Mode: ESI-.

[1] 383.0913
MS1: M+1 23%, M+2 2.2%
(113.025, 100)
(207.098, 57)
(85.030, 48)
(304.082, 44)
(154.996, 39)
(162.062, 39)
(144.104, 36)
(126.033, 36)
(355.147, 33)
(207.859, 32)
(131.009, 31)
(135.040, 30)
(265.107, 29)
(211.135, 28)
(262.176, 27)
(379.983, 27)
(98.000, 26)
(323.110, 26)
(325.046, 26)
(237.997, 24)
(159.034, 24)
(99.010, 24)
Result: Formula candidates: C16H19N2O7S-, score 0.30. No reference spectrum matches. tR 3.7 min. CE 15.

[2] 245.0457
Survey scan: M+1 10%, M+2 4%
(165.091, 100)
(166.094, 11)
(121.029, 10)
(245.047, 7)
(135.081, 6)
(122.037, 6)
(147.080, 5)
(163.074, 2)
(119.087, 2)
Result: Losses from the precursor: SO3 to 165.091. Formula: undetermined. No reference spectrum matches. tR 3.5 min. CE 15.

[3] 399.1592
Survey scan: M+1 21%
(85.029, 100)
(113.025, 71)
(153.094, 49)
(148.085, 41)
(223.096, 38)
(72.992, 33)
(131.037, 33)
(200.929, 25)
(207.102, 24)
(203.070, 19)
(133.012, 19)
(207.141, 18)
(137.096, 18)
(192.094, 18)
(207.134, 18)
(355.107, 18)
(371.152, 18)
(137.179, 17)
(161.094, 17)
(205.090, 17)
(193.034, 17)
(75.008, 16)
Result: Formula: undetermined. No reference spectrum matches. tR 2.6 min. CE 15.

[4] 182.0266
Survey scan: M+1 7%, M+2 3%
(121.029, 100) [C7H5O2- (CH3NS lost)]
(182.027, 63) [C8H8NO2S- (precursor)]
(138.001, 45) [C6H4NOS- (C2H4O lost)]
(119.049, 42) [C8H7O- (HNOS lost)]
(140.017, 38) [C6H6NOS- (C2H2O lost)]
(139.008, 30)
(120.053, 20)
(122.033, 14)
(134.024, 8) [C7H4NO2- (CH4S lost)]
(165.997, 7) [C7H4NO2S- (CH4 lost)]
(107.037, 5)
(93.035, 4)
(150.054, 4)
(141.019, 3)
(57.035, 3)
(94.030, 3)
(92.026, 3)
(94.996, 3)
(80.014, 3)
(123.034, 3)
(149.049, 3)
(151.999, 2)
Result: Ion formula probably C8H8NO2S-. tR 2.1 min. CE 15.

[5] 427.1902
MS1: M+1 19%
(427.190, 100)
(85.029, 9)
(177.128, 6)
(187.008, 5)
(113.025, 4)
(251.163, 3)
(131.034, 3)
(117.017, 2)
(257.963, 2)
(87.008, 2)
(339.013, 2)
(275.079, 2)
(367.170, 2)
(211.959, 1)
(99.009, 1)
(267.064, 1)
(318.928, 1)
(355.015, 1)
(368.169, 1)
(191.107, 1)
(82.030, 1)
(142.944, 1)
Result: Losses from the precursor: C2H4O2 to 367.170. Formula: undetermined. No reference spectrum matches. tR 2.9 min. CE 15.

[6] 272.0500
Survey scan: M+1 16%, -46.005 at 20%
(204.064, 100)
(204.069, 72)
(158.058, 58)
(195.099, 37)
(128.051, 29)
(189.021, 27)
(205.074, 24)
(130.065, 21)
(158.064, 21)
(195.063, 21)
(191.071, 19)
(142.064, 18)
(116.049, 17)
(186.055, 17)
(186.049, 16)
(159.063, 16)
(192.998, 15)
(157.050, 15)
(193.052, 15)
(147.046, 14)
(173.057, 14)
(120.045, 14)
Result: Losses from the precursor: C3H2O3 to 186.049. Formula: undetermined. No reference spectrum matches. tR 3.4 min. CE 15.

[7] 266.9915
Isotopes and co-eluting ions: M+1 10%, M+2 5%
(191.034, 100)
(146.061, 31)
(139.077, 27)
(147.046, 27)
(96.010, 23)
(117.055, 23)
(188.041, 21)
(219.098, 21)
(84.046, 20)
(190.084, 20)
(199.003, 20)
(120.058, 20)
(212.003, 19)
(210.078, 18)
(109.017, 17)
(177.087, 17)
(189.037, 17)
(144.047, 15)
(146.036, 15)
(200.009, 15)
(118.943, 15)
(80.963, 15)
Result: Formula: undetermined. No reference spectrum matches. tR 2.4 min. CE 15.

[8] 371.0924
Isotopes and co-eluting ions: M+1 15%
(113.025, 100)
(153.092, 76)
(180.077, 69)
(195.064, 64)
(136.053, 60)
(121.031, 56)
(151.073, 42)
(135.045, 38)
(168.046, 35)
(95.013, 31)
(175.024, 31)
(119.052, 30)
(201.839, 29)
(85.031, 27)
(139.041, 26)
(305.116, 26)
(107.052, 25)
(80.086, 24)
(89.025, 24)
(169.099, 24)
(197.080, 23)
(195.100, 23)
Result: Formula: undetermined. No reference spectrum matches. tR 2.3 min. CE 15.

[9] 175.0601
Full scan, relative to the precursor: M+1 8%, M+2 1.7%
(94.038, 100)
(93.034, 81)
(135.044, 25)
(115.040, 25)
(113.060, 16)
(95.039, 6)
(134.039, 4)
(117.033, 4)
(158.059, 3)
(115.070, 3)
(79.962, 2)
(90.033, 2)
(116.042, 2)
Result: Ion formula C7H11O5-; adduct and structure open. tR 2.2 min. CE 15.

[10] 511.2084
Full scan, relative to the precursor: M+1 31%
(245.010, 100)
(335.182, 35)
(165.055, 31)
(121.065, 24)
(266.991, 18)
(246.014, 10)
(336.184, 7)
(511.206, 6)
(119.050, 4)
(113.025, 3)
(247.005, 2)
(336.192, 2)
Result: Formula candidates: C27H31N2O8-, score 0.14. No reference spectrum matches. tR 2.3 min. CE 15.

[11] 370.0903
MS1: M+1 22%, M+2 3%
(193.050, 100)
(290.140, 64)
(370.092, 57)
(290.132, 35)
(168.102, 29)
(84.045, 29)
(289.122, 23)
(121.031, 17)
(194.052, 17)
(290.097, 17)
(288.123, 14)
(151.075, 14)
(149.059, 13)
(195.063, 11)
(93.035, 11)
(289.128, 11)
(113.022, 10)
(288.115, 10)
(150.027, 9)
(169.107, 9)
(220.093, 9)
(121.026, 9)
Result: Losses from the precursor: SO3 to 290.132. Formula: undetermined. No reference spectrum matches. tR 2.6 min. CE 15.

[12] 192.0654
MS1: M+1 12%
(93.035, 100) [C6H5O- (C4H5NO2 lost)]
(150.056, 59) [C8H8NO2- (C2H2O lost)]
(118.028, 7)
(109.056, 6)
(175.038, 6)
(94.039, 6)
(107.050, 5) [C7H7O- (C3H3NO2 lost)]
(121.030, 5) [C7H5O2- (C3H5NO lost)]
(75.024, 5)
(122.034, 5)
(93.097, 4)
(148.040, 4)
(151.052, 3)
(151.074, 3)
(160.842, 3)
(119.035, 2)
Result: Likely formula C10H11NO3 ([M-H]-, ion C10H10NO3-). tR 2.9 min. CE 15.

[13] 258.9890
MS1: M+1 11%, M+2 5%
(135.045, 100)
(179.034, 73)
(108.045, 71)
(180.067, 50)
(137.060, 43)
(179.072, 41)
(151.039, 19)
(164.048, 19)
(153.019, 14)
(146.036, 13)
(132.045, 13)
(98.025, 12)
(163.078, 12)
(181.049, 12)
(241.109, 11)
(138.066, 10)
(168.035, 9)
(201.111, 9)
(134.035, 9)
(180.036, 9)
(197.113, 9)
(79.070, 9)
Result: Losses from the precursor: SO3 to 179.034. Formula: undetermined. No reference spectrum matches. tR 2.3 min. CE 15.

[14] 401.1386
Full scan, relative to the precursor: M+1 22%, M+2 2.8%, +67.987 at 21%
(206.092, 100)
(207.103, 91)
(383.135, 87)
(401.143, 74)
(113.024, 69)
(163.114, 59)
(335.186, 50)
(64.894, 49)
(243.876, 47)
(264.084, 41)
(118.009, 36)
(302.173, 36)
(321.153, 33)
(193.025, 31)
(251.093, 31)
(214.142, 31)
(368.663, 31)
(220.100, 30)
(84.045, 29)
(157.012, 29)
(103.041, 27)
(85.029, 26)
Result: Formula: undetermined. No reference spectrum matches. tR 3.3 min. CE 15.

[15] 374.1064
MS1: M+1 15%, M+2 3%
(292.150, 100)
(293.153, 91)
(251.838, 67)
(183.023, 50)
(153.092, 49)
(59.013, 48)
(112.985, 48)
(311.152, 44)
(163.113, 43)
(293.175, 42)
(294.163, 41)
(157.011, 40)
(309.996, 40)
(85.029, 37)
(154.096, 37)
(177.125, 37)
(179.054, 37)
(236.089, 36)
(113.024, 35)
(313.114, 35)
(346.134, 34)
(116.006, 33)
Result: Formula: undetermined. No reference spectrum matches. tR 2.8 min. CE 15.

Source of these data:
MS platform: Waters SYNAPT G2-S
